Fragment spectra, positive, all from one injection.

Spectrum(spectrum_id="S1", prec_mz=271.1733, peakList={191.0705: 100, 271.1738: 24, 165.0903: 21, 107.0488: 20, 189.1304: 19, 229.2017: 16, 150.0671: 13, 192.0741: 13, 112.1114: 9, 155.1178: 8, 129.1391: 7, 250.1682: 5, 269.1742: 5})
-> Fragments with one fitting formula: 129.1391 C7H17N2+, 112.1114 C7H14N+. Retention 2.4 min.

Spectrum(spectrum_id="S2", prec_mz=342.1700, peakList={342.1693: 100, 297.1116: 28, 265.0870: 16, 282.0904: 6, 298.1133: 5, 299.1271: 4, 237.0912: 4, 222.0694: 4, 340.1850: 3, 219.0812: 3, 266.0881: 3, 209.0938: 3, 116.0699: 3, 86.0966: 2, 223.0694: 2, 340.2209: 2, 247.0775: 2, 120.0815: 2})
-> Composition C20H24NO4+; not identified further. This scan alone may not settle the call. (p = 0.97). Retention 2.4 min.
Peak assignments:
- 342.1693 C20H24NO4+ precursor
- 299.1271 C18H19O4+ (C2H5N lost)
- 297.1116 C18H17O4+ (C2H7N lost)
- 265.0870 C17H13O3+ (C3H11NO lost)
- 237.0912 C16H13O2+ (C4H11NO2 lost)
- 120.0815 C8H10N+
- 116.0699 C5H10NO2+
- 86.0966 C5H12N+

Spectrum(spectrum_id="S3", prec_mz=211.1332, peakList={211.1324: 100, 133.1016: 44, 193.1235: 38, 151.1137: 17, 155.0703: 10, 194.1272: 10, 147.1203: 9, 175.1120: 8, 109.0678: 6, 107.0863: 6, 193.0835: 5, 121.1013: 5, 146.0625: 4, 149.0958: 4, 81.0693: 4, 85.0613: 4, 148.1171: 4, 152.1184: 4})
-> Composition C12H19O3+; not identified further. Retention 2.4 min.

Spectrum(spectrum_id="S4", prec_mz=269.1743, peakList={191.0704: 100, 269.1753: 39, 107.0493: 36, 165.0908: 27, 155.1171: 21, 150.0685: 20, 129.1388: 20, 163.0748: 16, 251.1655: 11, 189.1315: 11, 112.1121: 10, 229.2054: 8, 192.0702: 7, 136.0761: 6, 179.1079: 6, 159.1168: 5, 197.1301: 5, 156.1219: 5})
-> Best ion formula, uncertain: C15H25O4+. This scan alone may not settle the call. Much of the strong signal is not assigned to this ion. Retention 2.4 min.

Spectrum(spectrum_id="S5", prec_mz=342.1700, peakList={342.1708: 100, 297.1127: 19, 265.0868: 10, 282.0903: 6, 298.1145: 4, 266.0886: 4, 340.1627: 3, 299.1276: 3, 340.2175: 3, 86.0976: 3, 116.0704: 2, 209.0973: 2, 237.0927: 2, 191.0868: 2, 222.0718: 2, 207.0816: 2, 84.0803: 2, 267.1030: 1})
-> Composition C20H24NO4+; not identified further. This scan alone may not settle the call. (p = 0.97). Retention 2.4 min.
Peak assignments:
- 342.1708 C20H24NO4+ precursor
- 299.1276 C18H19O4+ (C2H5N lost)
- 297.1127 C18H17O4+ (C2H7N lost)
- 265.0868 C17H13O3+ (C3H11NO lost)
- 116.0704 C5H10NO2+
- 84.0803 C5H10N+

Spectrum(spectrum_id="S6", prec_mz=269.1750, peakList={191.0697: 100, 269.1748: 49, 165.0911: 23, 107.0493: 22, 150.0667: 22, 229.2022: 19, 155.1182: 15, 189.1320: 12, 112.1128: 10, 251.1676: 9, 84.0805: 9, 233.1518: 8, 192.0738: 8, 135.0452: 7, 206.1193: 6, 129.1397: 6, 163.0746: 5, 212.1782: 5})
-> Best ion formula, uncertain: C15H25O4+. This scan alone may not settle the call. Much of the strong signal is not assigned to this ion. Retention 2.4 min.

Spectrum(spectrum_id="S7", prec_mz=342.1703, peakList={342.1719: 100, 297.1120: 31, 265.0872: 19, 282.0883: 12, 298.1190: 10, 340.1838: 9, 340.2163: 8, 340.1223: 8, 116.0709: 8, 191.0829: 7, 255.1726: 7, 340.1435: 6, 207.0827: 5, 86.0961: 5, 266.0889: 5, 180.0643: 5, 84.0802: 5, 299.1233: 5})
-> Composition C20H24NO4+; not identified further. Retention 2.4 min.

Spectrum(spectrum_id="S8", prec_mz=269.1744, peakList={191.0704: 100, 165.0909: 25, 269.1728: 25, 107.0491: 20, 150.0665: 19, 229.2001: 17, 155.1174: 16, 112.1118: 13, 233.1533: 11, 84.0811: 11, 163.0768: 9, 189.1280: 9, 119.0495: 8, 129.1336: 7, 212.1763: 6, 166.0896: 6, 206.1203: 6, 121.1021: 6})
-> Mass differences fit 2 H2O to 233.1533. Fragments with one fitting formula: 112.1118 C7H14N+, 107.0491 C7H7O+, 84.0811 C5H10N+. Retention 2.4 min.

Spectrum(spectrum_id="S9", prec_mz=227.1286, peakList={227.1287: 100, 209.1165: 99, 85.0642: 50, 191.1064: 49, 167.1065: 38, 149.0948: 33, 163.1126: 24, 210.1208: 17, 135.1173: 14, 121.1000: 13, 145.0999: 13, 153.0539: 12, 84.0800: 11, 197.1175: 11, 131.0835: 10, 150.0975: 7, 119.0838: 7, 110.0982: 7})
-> Mass differences fit CH2O to 197.1175, C2H4O2 to 167.1065, CH2O2 + H2O to 163.1126. Fragments with one fitting formula: 135.1173 C10H15+. Retention 2.4 min.

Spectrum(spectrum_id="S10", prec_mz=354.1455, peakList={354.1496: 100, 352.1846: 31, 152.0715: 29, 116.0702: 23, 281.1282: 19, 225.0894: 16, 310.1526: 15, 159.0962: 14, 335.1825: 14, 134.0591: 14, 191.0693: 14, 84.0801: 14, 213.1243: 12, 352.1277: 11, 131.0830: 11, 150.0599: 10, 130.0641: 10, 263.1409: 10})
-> Fragments with one fitting formula: 116.0702 C5H10NO2+, 84.0801 C5H10N+. Commonly read as 84.0801 (lysine or pipecolate immonium), though other structures fit. Retention 2.4 min.

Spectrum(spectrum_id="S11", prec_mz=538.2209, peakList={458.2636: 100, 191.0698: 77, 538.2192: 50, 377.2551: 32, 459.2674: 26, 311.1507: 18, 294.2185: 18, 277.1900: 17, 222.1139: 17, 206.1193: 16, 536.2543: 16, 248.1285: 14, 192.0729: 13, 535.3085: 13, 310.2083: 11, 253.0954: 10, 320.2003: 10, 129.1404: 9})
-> Best ion formula, uncertain: C25H36N3O8S+. This scan alone may not settle the call. (p = 0.71). Retention 2.4 min.
Peak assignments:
- 538.2192 C25H36N3O8S+ precursor
- 458.2636 C25H36N3O5+ (SO3 lost)
- 377.2551 C22H35NO4+•
- 310.2083 C17H30N2OS+•
- 294.2185 C16H28N3O2+
- 277.1900 C16H25N2O2+
- 253.0954 C12H15NO5+•
- 248.1285 C14H18NO3+
- 191.0698 C11H11O3+

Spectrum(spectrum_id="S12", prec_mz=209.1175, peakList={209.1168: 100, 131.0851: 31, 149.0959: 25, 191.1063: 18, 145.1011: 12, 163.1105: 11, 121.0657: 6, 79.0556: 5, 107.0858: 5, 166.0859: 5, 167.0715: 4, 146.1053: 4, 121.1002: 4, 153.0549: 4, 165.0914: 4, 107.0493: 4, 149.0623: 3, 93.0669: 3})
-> [M+H-H2O]+ of C12H18O4; a weak lead is 12-hydroxyjasmonic acid, O=C(O)CC1CCC(=O)C1CC=CCCO or something close to it. (p = 0.62). Retention 2.5 min.
Possible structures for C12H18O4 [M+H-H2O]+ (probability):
- 12-hydroxyjasmonic acid, O=C(O)CC1CCC(=O)C1CC=CCCO (22%)
- 4'-hydroxyjasmonic acid, CC(O)C=CCC1C(=O)CCC1CC(=O)O (6%)
- other (72%)
Peak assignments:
- 209.1168 C12H17O3+ precursor
- 191.1063 C12H15O2+ (H2O lost)
- 165.0914 C10H13O2+ (C2H4O lost)
- 153.0549 C8H9O3+ (C4H8 lost)
- 149.0959 C10H13O+ (C2H4O2 lost)
- 145.1011 C11H13+ (CH2O2 + H2O lost)
- 131.0851 C10H11+ (C2H6O3 lost)
- 121.1002 C9H13+ (C3H4O3 lost)
- 121.0657 C8H9O+ (C4H8O2 lost)
- 107.0858 C8H11+ (C4H6O3 lost)
- 107.0493 C7H7O+ (C5H10O2 lost)

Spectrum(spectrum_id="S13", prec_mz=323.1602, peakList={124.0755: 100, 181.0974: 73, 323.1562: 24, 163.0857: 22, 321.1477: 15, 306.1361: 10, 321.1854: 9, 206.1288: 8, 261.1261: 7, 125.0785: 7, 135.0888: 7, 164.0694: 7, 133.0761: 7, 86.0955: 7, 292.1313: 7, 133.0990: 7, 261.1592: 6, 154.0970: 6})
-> Best ion formula, uncertain: C16H23N2O5+. (p = 0.83). Retention 2.5 min.
Peak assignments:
- 261.1592 C15H21N2O2+ (CH2O3 lost)
- 181.0974 C9H13N2O2+ (C7H10O3 lost)
- 163.0857 C9H11N2O+ (C7H12O4 lost)
- 133.0761 C8H9N2+ (C8H14O5 lost)
- 124.0755 C7H10NO+ (C9H13NO4 lost)
- 86.0955 C5H12N+

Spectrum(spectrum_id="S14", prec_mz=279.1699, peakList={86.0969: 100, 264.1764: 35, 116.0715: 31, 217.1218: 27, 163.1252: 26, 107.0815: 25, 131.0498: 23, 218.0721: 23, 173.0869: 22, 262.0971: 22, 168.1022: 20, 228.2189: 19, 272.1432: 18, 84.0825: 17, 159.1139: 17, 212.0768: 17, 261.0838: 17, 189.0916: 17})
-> Fragments with one fitting formula: 168.1022 C9H14NO2+, 107.0815 C3H11N2O2+, 86.0969 C5H12N+. Commonly read as 86.0969 (leucine or isoleucine immonium), though other structures fit. Retention 2.5 min.

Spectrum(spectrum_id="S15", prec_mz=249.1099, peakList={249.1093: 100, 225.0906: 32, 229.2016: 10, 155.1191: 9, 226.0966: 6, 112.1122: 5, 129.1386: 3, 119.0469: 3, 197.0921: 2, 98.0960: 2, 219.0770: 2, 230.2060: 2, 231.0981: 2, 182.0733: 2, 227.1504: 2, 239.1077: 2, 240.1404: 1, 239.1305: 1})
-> Composition C12H18NaO4+; not identified further. This ion alone may not settle the call. Retention 2.5 min.

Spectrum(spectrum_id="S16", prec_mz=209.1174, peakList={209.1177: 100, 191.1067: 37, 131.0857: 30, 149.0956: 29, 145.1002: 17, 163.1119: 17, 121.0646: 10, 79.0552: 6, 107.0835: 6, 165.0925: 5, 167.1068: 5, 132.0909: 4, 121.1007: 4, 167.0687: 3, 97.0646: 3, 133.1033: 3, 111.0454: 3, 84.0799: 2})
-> [M+H-H2O]+ of C12H18O4; a weak lead is 12-hydroxyjasmonic acid, O=C(O)CC1CCC(=O)C1CC=CCCO or something close to it. (p = 0.62). Retention 2.5 min.
Possible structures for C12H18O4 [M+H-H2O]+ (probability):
- 12-hydroxyjasmonic acid, O=C(O)CC1CCC(=O)C1CC=CCCO (22%)
- 4'-hydroxyjasmonic acid, CC(O)C=CCC1C(=O)CCC1CC(=O)O (6%)
- other (72%)
Peak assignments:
- 209.1177 C12H17O3+ precursor
- 191.1067 C12H15O2+ (H2O lost)
- 167.1068 C10H15O2+ (C2H2O lost)
- 163.1119 C11H15O+ (CH2O2 lost)
- 149.0956 C10H13O+ (C2H4O2 lost)
- 145.1002 C11H13+ (CH2O2 + H2O lost)
- 131.0857 C10H11+ (C2H6O3 lost)
- 121.1007 C9H13+ (C3H4O3 lost)
- 121.0646 C8H9O+ (C4H8O2 lost)
- 97.0646 C6H9O+ (C6H8O2 lost)

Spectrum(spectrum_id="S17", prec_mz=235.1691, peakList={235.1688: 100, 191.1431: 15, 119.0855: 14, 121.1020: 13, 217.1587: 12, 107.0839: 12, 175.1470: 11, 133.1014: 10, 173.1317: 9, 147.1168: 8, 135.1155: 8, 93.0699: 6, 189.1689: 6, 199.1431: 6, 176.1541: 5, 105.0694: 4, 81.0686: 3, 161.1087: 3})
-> Mass differences fit H2O to 217.1587, C2H4O2 to 175.1470. Fragments with one fitting formula: 173.1317 C13H17+, 147.1168 C11H15+, 133.1014 C10H13+, 119.0855 C9H11+, 105.0694 C8H9+, 93.0699 C7H9+. Retention 2.5 min.

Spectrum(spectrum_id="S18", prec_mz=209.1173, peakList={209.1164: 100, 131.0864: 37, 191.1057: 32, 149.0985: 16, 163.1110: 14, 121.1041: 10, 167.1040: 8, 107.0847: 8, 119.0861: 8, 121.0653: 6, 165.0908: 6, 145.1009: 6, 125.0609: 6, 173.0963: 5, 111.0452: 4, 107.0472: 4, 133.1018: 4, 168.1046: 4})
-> Composition C12H17O3+; not identified further. This scan alone may not settle the call. (p = 0.96). Retention 2.5 min.
Peak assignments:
- 209.1164 C12H17O3+ precursor
- 191.1057 C12H15O2+ (H2O lost)
- 173.0963 C12H13O+ (2 H2O lost)
- 165.0908 C10H13O2+ (C2H4O lost)
- 163.1110 C11H15O+ (CH2O2 lost)
- 145.1009 C11H13+ (CH2O2 + H2O lost)
- 133.1018 C10H13+ (C2H4O3 lost)
- 131.0864 C10H11+ (C2H6O3 lost)
- 121.0653 C8H9O+ (C4H8O2 lost)
- 119.0861 C9H11+ (C3H6O3 lost)
- 107.0847 C8H11+ (C4H6O3 lost)

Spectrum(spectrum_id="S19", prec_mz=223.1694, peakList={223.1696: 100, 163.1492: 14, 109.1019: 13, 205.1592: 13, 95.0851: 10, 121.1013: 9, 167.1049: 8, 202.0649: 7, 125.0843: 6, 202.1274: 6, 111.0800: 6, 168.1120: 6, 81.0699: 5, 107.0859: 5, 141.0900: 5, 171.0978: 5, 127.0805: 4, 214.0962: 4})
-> Mass differences fit H2O to 205.1592, C2H4O2 to 163.1492. Fragments with one fitting formula: 121.1013 C9H13+, 107.0859 C8H11+, 95.0851 C7H11+, 81.0699 C6H9+. Retention 2.5 min.

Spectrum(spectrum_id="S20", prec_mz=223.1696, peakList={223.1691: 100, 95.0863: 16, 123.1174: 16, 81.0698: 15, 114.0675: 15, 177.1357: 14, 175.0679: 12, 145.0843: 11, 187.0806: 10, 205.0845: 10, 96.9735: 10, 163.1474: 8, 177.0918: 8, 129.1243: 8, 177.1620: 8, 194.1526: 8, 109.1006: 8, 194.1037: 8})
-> Composition C14H23O2+; not identified further. Retention 2.5 min.

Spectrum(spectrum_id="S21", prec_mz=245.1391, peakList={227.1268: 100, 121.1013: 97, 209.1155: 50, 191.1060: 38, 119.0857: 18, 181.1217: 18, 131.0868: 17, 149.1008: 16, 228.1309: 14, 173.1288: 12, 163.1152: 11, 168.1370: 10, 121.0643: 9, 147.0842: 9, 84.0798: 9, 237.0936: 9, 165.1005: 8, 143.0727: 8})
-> Best ion formula, uncertain: C12H21O5+. This ion alone may not settle the call. (p = 0.82). Retention 2.5 min.
Peak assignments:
- 227.1268 C12H19O4+ (H2O lost)
- 191.1060 C12H15O2+ (3 H2O lost)
- 181.1217 C11H17O2+ (CH2O2 + H2O lost)
- 121.1013 C9H13+ (C3H8O5 lost)
- 121.0643 C8H9O+ (C4H12O4 lost)
- 119.0857 C9H11+ (C3H10O5 lost)

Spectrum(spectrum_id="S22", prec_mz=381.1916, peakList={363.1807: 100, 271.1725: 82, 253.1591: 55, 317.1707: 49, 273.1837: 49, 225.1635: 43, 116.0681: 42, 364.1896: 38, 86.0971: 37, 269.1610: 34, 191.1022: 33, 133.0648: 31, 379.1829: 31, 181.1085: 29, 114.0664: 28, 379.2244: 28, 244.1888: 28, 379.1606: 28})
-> Mass differences fit H2O to 363.1807. Fragments with one fitting formula: 114.0664 C4H8N3O+, 86.0971 C5H12N+. Commonly read as 86.0971 (leucine or isoleucine immonium), though other structures fit. Retention 2.5 min.

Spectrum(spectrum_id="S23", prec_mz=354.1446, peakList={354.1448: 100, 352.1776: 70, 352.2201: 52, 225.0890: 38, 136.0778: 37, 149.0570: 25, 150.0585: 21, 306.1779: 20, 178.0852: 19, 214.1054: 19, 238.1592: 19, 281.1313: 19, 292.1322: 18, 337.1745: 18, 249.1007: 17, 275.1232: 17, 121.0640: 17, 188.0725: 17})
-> Unassigned. Retention 2.6 min.

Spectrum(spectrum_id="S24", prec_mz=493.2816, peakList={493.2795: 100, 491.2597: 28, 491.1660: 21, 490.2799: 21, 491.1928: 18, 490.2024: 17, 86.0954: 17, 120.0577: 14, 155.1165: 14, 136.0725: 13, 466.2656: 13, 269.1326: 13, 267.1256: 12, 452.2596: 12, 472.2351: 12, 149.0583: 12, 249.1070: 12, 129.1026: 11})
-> Composition C28H37N4O4+; not identified further. This scan alone may not settle the call. Retention 2.6 min.

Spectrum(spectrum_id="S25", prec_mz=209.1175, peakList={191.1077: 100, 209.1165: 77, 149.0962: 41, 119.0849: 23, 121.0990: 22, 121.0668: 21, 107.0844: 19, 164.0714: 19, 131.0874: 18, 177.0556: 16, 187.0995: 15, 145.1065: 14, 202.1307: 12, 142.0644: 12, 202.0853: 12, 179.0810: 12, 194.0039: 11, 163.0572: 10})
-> Best ion formula, uncertain: C12H17O3+. Retention 2.6 min.

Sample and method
Species: Mus musculus
MS platform: maXis
Preparation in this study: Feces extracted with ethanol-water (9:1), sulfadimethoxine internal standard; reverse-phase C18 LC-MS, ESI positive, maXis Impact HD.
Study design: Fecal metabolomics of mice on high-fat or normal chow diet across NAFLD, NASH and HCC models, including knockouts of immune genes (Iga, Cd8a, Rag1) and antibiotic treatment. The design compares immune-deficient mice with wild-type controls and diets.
This injection: material: feces; extract: ethanol-water (9:1); antibiotics: none; method: reverse phase C18, ESI positive, maXis Impact HD; strain: FVB; treatment: normal chow diet; time: 4 months; health: no IgA
Title: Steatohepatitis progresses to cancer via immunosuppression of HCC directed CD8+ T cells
